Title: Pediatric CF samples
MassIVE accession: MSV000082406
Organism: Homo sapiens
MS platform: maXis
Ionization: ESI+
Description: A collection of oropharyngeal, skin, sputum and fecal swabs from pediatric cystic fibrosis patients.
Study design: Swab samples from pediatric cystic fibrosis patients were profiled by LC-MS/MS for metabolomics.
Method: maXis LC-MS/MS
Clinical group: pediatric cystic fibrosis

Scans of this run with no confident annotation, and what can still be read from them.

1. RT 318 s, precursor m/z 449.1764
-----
121.0965 : 397;
132.0201 : 311;
145.0979 : 442;
197.0038 : 299;
207.0973 : 337;
209.0754 : 308;
213.9063 : 305;
215.0198 : 356;
227.1026 : 308 "C13H16NaO2+";
227.1255 : 448 "C10H20NaO4+";
233.1192 : 264;
245.1567 : 273;
250.0447 : 343;
261.1039 : 305;
267.0499 : 267 "C12H11O7+";
267.0887 : 442;
333.0918 : 4289 "C15H18NaO7+";
335.9751 : 299;
359.2203 : 327;
407.0526 : 445;
447.2755 : 365;
449.1751 : 9999 "C21H30NaO9+ (precursor)"
-----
Ion formula probably C21H30NaO9+. A better scan would help confirm this. Estimated probability 0.82.

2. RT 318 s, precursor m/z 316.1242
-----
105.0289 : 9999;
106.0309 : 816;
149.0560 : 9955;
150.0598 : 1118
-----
Ion formula probably C18H19O5+. What was isolated is the M+1 isotope of that ion.

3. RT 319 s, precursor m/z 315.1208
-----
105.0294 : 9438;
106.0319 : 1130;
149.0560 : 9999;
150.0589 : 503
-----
Composition C18H19O5+; not identified further. Some main peaks are unassigned, so the spectrum may be mixed.

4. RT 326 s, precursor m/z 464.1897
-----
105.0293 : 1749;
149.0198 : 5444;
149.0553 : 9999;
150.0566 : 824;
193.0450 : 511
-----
Composition C23H30NO9+; not identified further. A better scan would help confirm this. Some main peaks are unassigned, so the spectrum may be mixed.

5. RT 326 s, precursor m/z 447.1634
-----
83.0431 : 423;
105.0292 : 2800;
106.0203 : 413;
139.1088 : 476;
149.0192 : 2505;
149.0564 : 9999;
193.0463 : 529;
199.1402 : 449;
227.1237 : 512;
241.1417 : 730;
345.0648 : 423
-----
Ion formula probably C23H27O9+. Another ion of the same compound would help confirm this. Some main peaks are unassigned, so the spectrum may be mixed.

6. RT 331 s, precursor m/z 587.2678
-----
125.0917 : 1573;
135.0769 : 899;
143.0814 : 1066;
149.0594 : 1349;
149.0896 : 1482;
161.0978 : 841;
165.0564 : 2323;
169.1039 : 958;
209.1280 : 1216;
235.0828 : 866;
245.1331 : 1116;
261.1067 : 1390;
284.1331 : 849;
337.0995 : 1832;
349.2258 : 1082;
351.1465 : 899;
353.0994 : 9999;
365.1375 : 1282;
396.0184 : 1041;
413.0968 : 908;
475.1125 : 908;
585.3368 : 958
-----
Ion formula probably C28H43O13+. Another ion of the same compound would help confirm this. Some main peaks are unassigned, so the spectrum may be mixed.

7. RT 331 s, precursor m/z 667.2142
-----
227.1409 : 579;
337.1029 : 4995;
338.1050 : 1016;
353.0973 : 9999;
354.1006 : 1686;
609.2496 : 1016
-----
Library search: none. Formula candidates: C24H40N2NaO18+ 0.22.

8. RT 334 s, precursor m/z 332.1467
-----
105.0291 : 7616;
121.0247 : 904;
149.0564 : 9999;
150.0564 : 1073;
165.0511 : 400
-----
Composition C18H22NO5+; not identified further. A better scan would help confirm this. Some main peaks are unassigned, so the spectrum may be mixed.

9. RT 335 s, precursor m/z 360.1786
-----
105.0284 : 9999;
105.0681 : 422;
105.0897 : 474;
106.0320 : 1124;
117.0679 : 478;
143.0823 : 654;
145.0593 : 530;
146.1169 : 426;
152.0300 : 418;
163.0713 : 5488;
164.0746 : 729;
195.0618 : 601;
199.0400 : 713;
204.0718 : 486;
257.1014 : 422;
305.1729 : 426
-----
Ion formula probably C20H26NO5+. Some main peaks are unassigned, so the spectrum may be mixed.

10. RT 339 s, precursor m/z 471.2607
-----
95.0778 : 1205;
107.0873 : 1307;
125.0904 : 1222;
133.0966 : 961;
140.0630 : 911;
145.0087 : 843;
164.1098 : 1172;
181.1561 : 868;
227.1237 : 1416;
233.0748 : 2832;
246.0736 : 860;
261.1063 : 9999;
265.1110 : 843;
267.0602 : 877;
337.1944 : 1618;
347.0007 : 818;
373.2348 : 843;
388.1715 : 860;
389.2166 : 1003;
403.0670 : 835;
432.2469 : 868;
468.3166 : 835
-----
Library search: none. No confident formula. Fragments with one fitting formula: 133.0966 C5H13N2O2+.

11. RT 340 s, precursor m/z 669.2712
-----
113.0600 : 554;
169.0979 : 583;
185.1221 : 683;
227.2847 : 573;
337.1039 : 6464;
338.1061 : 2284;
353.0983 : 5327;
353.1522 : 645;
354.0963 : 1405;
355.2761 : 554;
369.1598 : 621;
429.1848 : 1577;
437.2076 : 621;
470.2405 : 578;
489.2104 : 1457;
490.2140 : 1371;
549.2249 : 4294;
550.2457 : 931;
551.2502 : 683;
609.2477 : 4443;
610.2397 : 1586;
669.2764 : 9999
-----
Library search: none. No confident formula. Mass differences fit C6H12O6 to 489.2104. Fragments with one fitting formula: 113.0600 C6H9O2+.

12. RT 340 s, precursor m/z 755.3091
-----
155.0803 : 610;
177.0847 : 725;
209.1131 : 453;
253.1548 : 928 "C16H22NaO+";
288.9074 : 495;
289.1813 : 614;
337.1038 : 886 "C18H18NaO5+";
365.1367 : 814;
439.1861 : 483;
441.1940 : 737;
445.2379 : 522 "C20H38NaO9+";
515.2171 : 986;
531.2767 : 691;
575.2383 : 568;
617.3447 : 449;
635.2649 : 2064;
636.2654 : 599;
695.2890 : 3112;
695.3768 : 568;
696.2994 : 1197 "C34H48O15+•";
697.3230 : 668;
755.3112 : 9999 "C34H52NaO17+ (precursor)"
-----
Ion formula probably C34H52NaO17+. A better scan would help confirm this. Estimated probability 0.84.

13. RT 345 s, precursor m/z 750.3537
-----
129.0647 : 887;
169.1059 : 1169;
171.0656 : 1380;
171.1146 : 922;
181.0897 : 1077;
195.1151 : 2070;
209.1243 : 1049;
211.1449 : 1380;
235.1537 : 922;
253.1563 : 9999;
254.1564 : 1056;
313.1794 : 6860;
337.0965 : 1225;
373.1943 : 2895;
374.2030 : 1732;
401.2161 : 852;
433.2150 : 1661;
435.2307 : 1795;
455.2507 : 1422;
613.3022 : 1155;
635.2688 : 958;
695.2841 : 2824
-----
Ion formula probably C34H56NO17+. Another ion of the same compound would help confirm this.

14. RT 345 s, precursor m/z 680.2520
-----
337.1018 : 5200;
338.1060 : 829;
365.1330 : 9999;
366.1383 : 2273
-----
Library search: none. Formula candidates: C32H42NO15+ 0.72.

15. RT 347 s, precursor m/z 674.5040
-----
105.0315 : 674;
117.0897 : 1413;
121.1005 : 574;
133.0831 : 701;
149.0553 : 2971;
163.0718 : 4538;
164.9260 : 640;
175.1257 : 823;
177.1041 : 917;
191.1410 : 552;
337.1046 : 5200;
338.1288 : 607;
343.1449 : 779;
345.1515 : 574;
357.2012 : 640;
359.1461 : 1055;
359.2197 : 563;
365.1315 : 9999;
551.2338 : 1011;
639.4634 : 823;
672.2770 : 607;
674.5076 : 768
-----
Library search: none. No confident formula. Fragments with one fitting formula: 121.1005 C9H13+.

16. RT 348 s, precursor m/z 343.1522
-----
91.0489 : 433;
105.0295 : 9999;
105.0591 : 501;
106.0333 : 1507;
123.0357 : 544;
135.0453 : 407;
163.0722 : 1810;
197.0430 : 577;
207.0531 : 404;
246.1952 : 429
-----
Composition C20H23O5+; not identified further. Some main peaks are unassigned, so the spectrum may be mixed.

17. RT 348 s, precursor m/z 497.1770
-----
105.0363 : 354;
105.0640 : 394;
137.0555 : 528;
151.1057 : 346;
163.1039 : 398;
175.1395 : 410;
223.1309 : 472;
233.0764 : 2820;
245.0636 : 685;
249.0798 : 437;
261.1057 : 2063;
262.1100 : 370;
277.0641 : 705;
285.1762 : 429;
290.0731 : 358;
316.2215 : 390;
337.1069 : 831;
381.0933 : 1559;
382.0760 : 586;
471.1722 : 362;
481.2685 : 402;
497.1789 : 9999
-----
Ion formula probably C25H30NaO9+. A better scan would help confirm this.

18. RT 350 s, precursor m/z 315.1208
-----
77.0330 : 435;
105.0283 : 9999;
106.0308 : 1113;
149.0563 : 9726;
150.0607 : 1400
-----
Composition C18H19O5+; not identified further. A better scan would help confirm this. Some main peaks are unassigned, so the spectrum may be mixed.

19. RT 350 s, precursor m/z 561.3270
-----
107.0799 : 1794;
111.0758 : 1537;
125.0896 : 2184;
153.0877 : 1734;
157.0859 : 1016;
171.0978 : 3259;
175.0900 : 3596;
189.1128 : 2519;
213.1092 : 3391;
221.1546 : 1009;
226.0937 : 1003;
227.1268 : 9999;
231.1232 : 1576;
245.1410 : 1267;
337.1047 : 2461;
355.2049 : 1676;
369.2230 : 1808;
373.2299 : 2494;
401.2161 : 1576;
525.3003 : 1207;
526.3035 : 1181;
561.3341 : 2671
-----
Ion formula probably C28H49O11+. A better scan would help confirm this. Some main peaks are unassigned, so the spectrum may be mixed.

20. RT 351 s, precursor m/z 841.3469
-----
101.0555 : 352;
143.0659 : 409;
143.0842 : 352 "C11H11+";
195.1015 : 688 "C11H15O3+";
222.1307 : 418;
233.2149 : 424;
247.1336 : 434;
336.1619 : 440;
337.0951 : 456 "C9H21O13+";
337.2366 : 345 "C20H33O4+";
339.1947 : 599 "C22H27O3+";
527.3303 : 421 "C30H48NaO6+";
601.2458 : 421;
621.8064 : 352;
625.7218 : 358;
661.2808 : 789 "C32H46NaO13+";
721.2990 : 795 "C34H50NaO15+";
722.3050 : 852;
781.3224 : 2839 "C36H54NaO17+";
782.3204 : 1188;
783.3448 : 652 "C38H55O17+";
841.3438 : 9999 "C38H58NaO19+ (precursor)"
-----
Ion formula probably C38H58NaO19+. A better scan would help confirm this. Estimated probability 0.82.

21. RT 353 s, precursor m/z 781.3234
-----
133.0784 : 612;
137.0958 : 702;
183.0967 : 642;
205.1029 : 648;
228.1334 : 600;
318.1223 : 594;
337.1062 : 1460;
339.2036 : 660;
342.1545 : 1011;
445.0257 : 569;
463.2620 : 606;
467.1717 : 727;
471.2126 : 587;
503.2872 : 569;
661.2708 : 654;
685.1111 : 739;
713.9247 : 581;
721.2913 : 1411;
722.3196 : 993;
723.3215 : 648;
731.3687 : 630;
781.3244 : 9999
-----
Ion formula probably C36H54NaO17+. A better scan would help confirm this.

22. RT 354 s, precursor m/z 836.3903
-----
125.0647 : 1362;
211.1101 : 1240 "C15H15O+";
221.1281 : 1551;
237.1669 : 2346;
263.1642 : 1448 "C16H23O3+";
279.1727 : 2990 "C20H23O+";
280.1775 : 1240;
297.1832 : 1655 "C20H25O2+";
337.1045 : 2025 "C20H17O5+";
339.1950 : 9999 "C22H27O3+";
340.1997 : 2715;
347.0726 : 1211;
399.2173 : 4663;
400.2195 : 2356 "C31H28+•";
459.2340 : 2619 "C26H35O7+";
460.2390 : 1911 "C18H38NO12+";
519.2542 : 1334;
520.2637 : 1589 "C28H40O9+•";
639.2968 : 2147 "C32H47O13+";
699.3258 : 1788;
700.3309 : 2394 "C37H50NO12+";
781.3218 : 4738
-----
Ion formula probably C38H62NO19+. Another ion of the same compound would help confirm this. Estimated probability 0.73.
